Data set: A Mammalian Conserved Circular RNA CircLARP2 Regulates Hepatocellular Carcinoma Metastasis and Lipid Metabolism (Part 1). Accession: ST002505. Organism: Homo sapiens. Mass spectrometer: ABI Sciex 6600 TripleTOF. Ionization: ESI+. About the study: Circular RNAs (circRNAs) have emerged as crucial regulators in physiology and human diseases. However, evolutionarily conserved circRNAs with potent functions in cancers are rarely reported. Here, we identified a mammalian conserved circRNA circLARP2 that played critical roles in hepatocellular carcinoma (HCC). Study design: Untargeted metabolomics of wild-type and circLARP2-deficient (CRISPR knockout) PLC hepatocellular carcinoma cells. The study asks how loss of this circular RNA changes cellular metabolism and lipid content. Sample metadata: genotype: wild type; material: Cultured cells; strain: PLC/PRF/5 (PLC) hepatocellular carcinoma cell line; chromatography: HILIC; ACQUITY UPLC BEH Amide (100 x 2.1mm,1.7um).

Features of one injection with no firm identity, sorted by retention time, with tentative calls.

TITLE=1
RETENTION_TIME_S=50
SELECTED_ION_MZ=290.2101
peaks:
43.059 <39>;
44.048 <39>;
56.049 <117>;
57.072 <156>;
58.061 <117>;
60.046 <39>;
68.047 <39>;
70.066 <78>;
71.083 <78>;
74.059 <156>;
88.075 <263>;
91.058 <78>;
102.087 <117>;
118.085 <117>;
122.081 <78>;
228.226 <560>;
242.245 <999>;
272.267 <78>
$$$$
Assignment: Small ions: 118.085 C5H12NO2+, 88.075 C4H10NO+, 74.059 C3H8NO+, 70.066 C4H8N+, 56.049 C3H6N+. The spectrum may be mixed.

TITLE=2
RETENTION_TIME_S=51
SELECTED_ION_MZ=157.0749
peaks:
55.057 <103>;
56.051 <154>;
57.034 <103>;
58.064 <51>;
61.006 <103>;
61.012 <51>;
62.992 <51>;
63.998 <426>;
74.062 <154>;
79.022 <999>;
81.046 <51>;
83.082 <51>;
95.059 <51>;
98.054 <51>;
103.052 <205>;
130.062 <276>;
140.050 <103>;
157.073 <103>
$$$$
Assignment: Small ions: 81.046 C4H5N2+.

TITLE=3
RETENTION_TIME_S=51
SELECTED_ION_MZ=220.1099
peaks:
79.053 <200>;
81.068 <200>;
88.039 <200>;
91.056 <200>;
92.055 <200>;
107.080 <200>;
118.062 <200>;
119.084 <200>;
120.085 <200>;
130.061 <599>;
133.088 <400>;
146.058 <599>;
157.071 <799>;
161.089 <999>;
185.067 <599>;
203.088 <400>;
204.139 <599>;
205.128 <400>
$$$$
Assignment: Small ions: 107.080 C3H11N2O2+, 88.039 C3H6NO2+. The spectrum may be mixed.

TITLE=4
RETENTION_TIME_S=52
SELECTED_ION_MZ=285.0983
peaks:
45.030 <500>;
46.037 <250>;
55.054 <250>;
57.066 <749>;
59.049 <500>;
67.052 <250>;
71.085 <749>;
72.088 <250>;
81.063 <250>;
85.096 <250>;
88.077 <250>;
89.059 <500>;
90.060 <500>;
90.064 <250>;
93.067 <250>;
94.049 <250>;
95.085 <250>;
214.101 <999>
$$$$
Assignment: Small ions: 95.085 C7H11+, 89.059 C4H9O2+, 71.085 C5H11+, 59.049 C3H7O+, 55.054 C4H7+. Possible markers: 89.059 (polyethylene glycol unit). The spectrum may be mixed.

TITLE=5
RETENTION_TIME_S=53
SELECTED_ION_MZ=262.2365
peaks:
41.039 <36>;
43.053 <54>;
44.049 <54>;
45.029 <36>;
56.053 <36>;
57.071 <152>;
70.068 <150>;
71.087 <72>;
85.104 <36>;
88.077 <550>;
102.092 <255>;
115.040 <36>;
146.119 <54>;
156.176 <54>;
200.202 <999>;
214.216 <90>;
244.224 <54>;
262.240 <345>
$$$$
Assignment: The ion is C14H32NO3+. A better scan would help confirm this.

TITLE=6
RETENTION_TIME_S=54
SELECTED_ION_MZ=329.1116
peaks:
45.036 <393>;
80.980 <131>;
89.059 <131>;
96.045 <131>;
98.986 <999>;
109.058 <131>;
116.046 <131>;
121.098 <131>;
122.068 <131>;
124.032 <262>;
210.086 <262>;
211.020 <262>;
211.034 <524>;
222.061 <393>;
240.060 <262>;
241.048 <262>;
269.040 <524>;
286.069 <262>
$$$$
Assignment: Small ions: 96.045 C5H6NO+, 89.059 C4H9O2+.

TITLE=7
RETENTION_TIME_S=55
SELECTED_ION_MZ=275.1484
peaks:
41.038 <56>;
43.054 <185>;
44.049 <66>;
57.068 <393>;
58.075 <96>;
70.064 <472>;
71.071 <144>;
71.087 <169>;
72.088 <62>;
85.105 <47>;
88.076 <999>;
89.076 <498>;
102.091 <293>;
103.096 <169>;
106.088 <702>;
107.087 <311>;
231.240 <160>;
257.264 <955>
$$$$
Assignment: Small ions: 88.076 C4H10NO+, 71.087 C5H11+, 70.064 C4H8N+, 57.068 C4H9+, 43.054 C3H7+. Possible markers: 70.064 (proline immonium).

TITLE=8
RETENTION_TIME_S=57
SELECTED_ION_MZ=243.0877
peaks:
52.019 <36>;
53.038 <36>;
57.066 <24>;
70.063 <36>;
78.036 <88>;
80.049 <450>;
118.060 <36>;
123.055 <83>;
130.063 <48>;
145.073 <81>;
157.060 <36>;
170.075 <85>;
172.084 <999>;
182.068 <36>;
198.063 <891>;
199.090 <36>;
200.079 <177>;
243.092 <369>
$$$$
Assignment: Tentative composition C12H11N4O2+. A better scan would help confirm this. Some main peaks are unassigned, so the spectrum may be mixed.

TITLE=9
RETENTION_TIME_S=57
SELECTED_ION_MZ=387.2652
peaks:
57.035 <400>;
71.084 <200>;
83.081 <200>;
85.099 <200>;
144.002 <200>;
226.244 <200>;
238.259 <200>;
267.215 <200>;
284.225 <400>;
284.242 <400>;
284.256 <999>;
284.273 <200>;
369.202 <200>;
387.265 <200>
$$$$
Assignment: Small ions: 71.084 C5H11+, 57.035 C3H5O+.

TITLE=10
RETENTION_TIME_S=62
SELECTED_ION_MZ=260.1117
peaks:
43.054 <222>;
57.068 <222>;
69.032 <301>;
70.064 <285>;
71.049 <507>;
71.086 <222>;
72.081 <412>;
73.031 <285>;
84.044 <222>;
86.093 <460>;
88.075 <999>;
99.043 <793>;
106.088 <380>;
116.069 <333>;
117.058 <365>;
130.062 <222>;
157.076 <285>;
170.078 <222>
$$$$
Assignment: Formula candidates: C11H18NO6+ (score 0.49, explains 66%). Small ions: 88.075 C4H10NO+, 72.081 C4H10N+, 70.064 C4H8N+, 57.068 C4H9+, 43.054 C3H7+. Possible markers: 70.064 (proline immonium).

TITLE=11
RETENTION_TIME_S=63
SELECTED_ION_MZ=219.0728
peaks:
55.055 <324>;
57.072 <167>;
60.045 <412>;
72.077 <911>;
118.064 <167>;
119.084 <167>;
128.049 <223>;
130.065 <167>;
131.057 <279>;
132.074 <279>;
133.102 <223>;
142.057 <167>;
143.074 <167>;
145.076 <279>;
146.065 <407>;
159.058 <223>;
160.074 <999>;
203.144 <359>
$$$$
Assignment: Small ions: 60.045 C2H6NO+, 55.055 C4H7+. The spectrum may be mixed.

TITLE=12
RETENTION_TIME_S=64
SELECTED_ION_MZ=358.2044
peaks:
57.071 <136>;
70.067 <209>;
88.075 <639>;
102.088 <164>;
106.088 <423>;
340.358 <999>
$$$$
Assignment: Small ions: 88.075 C4H10NO+, 57.071 C4H9+. The spectrum may be mixed.

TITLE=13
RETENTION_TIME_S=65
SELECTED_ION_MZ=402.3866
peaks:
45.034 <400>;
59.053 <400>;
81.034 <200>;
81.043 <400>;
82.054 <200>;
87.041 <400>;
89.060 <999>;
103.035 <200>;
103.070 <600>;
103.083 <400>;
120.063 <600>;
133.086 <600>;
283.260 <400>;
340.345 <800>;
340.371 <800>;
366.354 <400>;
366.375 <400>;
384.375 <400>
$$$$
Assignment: Mass differences fit H2O to 384.375. Small ions: 89.060 C4H9O2+, 45.034 C2H5O+. Possible markers: 89.060 (polyethylene glycol unit). The spectrum may be mixed.

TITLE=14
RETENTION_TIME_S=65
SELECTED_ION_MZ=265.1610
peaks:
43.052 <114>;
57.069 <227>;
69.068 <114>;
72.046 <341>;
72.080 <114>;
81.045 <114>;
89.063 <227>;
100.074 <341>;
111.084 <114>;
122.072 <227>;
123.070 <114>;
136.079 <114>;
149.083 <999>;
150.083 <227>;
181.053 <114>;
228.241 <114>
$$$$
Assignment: Small ions: 72.080 C4H10N+, 69.068 C5H9+, 57.069 C4H9+. The spectrum may be mixed.

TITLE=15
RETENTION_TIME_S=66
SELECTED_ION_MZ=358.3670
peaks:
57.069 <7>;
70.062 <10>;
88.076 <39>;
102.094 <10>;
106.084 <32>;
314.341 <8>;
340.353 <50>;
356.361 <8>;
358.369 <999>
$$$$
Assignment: The ion is C22H48NO2+. A better scan would help confirm this.

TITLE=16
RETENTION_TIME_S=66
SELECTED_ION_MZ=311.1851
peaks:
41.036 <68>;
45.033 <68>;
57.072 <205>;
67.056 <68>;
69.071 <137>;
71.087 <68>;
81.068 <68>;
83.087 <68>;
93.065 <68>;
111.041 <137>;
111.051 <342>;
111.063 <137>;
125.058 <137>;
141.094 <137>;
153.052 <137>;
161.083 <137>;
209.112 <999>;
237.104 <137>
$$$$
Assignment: The ion is C17H27O5+. A better scan would help confirm this. Some main peaks are unassigned, so the spectrum may be mixed. The spectrum may be mixed.

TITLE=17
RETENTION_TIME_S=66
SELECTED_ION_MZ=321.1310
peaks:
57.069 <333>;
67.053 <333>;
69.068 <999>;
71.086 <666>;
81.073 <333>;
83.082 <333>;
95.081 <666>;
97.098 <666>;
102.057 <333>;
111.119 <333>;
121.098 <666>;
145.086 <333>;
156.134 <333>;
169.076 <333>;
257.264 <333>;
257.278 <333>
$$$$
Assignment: The ion is C12H26KO7+. This ion alone may not settle the call. Some main peaks are unassigned, so the spectrum may be mixed. The spectrum may be mixed.

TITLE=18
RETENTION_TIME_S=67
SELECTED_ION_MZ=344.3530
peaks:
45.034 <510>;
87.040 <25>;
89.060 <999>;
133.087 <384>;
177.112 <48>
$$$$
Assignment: Small ions: 89.060 C4H9O2+, 45.034 C2H5O+. Possible markers: 89.060 (polyethylene glycol unit). The spectrum may be mixed.

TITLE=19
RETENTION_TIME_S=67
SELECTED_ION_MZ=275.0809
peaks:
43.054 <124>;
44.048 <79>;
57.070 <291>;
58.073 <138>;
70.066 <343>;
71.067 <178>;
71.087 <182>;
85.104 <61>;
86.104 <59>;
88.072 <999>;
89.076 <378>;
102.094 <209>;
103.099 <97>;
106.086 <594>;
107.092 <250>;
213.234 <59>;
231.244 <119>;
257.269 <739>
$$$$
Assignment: Small ions: 106.086 C4H12NO2+, 71.087 C5H11+, 70.066 C4H8N+, 57.070 C4H9+, 43.054 C3H7+. Possible markers: 70.066 (proline immonium).

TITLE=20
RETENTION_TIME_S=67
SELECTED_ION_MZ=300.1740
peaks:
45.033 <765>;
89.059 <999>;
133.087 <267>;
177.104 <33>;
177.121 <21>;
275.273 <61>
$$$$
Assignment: Small ions: 89.059 C4H9O2+, 45.033 C2H5O+. Possible markers: 89.059 (polyethylene glycol unit).

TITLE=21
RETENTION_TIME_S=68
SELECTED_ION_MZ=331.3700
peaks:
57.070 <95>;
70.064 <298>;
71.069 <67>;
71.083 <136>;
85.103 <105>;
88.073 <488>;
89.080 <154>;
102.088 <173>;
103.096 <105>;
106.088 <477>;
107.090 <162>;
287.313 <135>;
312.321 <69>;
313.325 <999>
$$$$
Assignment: Small ions: 70.064 C4H8N+, 57.070 C4H9+. Possible markers: 70.064 (proline immonium).

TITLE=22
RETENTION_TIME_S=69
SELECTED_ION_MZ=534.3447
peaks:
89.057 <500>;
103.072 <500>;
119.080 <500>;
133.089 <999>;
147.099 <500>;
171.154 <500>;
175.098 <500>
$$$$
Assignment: The ion is C23H52NO12+. A better scan would help confirm this.

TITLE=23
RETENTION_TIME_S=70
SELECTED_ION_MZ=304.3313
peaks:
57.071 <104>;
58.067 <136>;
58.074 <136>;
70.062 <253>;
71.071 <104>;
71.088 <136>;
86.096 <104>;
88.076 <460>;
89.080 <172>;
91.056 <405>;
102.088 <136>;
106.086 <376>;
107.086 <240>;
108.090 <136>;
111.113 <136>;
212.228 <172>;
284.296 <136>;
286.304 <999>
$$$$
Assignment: Small ions: 88.076 C4H10NO+, 86.096 C5H12N+, 57.071 C4H9+.

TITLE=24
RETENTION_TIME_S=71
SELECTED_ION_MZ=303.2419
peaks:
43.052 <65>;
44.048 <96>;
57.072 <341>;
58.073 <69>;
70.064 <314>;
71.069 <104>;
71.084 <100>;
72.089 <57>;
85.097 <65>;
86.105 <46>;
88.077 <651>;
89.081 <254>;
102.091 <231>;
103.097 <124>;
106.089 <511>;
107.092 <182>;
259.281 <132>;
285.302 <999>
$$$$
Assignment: Small ions: 103.097 C3H11N4+, 71.084 C5H11+, 70.064 C4H8N+, 44.048 C2H6N+. Possible markers: 70.064 (proline immonium). The spectrum may be mixed.

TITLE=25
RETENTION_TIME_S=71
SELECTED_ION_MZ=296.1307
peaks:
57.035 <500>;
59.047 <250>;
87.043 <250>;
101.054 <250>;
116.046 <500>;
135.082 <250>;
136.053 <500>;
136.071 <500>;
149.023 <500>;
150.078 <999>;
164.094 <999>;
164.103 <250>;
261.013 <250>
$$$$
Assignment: Small ions: 87.043 C4H7O2+, 57.035 C3H5O+. The spectrum may be mixed.
